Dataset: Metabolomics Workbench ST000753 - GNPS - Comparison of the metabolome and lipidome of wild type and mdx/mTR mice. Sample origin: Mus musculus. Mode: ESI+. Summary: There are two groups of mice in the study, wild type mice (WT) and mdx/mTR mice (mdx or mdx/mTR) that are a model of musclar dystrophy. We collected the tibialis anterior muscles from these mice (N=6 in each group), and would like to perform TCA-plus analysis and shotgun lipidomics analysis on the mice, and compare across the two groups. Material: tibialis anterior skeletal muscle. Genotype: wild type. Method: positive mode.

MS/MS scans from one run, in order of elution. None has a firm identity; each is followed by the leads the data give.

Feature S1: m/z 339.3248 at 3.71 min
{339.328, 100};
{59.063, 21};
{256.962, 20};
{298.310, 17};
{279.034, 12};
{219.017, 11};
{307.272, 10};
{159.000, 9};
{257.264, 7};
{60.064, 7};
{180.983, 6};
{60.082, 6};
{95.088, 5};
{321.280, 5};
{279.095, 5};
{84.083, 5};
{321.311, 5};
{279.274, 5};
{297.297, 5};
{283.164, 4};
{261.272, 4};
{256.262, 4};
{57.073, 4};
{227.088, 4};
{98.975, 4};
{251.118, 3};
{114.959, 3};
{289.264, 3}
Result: No formula scored well. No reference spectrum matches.

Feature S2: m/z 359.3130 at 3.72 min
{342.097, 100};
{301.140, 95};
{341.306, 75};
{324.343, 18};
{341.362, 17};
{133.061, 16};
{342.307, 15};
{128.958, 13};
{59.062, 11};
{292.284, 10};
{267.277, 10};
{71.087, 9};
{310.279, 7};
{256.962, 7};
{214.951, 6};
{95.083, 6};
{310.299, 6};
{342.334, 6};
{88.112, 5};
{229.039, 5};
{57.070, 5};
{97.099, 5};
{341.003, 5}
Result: By mass alone: 88.112 C5H14N+, 57.070 C4H9+. No formula scored well. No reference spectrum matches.

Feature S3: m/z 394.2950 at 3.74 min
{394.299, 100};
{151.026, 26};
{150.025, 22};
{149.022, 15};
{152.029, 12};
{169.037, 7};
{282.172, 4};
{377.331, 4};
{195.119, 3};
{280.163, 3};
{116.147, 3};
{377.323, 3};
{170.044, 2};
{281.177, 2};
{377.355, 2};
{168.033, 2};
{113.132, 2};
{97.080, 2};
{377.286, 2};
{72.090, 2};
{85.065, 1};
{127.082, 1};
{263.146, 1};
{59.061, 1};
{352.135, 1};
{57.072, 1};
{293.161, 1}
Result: By mass alone: 113.132 C8H17+, 85.065 C5H9O+. No formula scored well. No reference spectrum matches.

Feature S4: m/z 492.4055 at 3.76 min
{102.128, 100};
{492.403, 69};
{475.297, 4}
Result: Best ion formula, uncertain: C30H54NO4+. Confidence 0.81.

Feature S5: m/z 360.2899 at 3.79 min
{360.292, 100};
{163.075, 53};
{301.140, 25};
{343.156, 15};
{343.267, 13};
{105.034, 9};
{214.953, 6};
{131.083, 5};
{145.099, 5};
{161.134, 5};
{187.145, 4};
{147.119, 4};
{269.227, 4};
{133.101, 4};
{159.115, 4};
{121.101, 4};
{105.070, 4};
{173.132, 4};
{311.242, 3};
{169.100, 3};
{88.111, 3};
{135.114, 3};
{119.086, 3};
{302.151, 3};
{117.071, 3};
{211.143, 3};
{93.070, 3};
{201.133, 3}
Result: Best ion formula, uncertain: C23H38NO2+. A better scan would help confirm this.

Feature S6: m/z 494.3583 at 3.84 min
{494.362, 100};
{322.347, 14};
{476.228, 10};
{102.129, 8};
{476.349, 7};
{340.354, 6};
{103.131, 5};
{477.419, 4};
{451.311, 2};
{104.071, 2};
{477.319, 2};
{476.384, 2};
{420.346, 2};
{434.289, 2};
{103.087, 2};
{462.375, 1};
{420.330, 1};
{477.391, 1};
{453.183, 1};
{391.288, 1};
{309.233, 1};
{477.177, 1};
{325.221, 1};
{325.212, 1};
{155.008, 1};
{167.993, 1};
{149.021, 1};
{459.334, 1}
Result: By mass alone: 104.071 C4H10NO2+, 103.087 C4H11N2O+. No formula scored well. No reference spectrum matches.

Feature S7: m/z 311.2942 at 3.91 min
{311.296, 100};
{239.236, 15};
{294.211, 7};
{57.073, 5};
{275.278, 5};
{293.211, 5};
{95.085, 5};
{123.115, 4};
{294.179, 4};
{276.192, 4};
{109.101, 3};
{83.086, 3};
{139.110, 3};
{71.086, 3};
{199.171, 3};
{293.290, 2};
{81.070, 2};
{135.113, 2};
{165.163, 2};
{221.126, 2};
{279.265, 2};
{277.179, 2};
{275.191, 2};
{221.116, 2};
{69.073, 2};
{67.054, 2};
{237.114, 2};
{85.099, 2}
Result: The ion is C20H39O2+.

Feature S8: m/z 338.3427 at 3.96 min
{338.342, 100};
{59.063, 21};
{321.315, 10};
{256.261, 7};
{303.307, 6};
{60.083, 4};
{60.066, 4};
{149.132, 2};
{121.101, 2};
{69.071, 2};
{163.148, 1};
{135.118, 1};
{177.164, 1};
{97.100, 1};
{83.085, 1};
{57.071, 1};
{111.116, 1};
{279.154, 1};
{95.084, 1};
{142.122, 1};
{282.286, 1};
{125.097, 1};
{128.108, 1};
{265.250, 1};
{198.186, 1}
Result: The ion is C22H44NO+.

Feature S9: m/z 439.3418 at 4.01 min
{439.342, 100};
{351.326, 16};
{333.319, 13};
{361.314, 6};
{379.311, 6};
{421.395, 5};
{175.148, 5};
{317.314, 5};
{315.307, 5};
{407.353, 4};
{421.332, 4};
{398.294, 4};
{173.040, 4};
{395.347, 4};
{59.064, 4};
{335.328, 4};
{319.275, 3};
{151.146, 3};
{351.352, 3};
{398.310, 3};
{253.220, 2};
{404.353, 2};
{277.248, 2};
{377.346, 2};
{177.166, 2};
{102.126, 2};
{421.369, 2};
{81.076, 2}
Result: Best ion formula, uncertain: C26H47O5+.

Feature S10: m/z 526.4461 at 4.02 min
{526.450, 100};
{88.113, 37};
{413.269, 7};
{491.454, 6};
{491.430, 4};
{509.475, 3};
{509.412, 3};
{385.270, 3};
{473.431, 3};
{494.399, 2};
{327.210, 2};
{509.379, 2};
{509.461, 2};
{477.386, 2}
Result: By mass alone: 88.113 C5H14N+. Candidate ion formulas, none certain: C31H60NO5+ (31% of fragment height). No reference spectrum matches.

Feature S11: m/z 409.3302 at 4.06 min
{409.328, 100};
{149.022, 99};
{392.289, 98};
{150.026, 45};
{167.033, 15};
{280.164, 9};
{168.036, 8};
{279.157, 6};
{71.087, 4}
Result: Best ion formula, uncertain: C23H46NaO4+. Another ion of the same compound would help confirm this.

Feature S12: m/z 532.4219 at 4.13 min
{497.384, 100} "C29H53O6+ (loss of H2O + NH3)";
{532.418, 62} "precursor";
{313.273, 26} "C19H37O3+";
{259.153, 15} "C13H23O5+";
{515.392, 13} "C29H55O7+ (loss of NH3)";
{185.118, 4} "C10H17O3+"
Result: Best ion formula, uncertain: C29H58NO7+.

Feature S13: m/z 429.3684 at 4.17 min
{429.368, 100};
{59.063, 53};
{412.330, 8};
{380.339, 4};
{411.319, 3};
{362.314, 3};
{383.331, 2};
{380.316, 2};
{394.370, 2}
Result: Best ion formula, uncertain: C24H49N2O4+. Another ion of the same compound would help confirm this.

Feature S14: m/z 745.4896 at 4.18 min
{745.490, 100} "precursor";
{219.174, 89} "C15H23O+";
{728.461, 17} "C44H62N3O6+ (loss of NH3)";
{163.111, 4} "C11H15O+"
Result: Tentatively CC(C)(C)c1cc(Cn2c(=O)n(Cc3cc(C(C)(C)C)c(O)c(C(C)(C)C)c3)c(=O)n(Cc3cc(C(C)(C)C)c(O)c(C(C)(C)C)c3)c2=O)ccc1O (C44H61N3O6, [M+NH4]+). Confidence 0.67.
Candidates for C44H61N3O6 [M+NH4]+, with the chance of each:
CC(C)(C)c1cc(Cn2c(=O)n(Cc3cc(C(C)(C)C)c(O)c(C(C)(C)C)c3)c(=O)n(Cc3cc(C(C)(C)C)c(O)c(C(C)(C)C)c3)c2=O)ccc1O (67%)
other (33%)

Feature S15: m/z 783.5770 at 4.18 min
{393.296, 100} "C22H42NaO4+";
{783.570, 95} "precursor";
{413.266, 39} "C24H38NaO4+";
{184.073, 5}
Result: Likely formula C46H80O8 ([M+Na]+, ion C46H80NaO8+). Confidence 0.83.

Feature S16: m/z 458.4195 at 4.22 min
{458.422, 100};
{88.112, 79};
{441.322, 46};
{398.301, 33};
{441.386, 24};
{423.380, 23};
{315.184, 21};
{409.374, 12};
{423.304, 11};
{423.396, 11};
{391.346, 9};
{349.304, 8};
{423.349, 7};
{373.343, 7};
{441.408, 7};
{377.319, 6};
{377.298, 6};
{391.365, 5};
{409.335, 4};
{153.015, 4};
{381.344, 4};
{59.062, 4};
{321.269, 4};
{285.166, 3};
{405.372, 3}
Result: Best ion formula, uncertain: C27H56NO4+. A better scan would help confirm this.

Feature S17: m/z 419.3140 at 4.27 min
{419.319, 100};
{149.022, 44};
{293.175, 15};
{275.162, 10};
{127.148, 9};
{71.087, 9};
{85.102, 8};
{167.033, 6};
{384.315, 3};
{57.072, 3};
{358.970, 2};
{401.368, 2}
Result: By mass alone: 127.148 C9H19+, 85.102 C6H13+. Candidate ion formulas, none certain: C26H43O4+ (46% of fragment height). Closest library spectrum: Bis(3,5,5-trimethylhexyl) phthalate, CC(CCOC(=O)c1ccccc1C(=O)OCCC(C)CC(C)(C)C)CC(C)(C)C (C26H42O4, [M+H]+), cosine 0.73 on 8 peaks; too weak to name it.

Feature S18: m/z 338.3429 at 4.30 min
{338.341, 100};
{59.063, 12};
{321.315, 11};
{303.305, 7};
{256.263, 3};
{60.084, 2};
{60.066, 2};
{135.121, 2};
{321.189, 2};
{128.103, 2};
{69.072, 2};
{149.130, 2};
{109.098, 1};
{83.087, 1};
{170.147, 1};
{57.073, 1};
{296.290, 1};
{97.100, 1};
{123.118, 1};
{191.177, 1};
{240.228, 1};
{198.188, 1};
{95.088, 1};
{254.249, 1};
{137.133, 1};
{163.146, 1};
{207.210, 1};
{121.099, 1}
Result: Likely formula C22H43NO ([M+H]+, ion C22H44NO+).

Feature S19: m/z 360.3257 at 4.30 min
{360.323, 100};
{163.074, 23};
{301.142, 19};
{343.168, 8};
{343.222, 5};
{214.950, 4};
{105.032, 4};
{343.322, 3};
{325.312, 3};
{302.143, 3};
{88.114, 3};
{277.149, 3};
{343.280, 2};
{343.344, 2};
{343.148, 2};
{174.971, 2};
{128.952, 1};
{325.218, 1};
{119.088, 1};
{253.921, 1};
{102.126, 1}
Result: Best ion formula, uncertain: C22H43NNaO+. Another ion of the same compound would help confirm this.
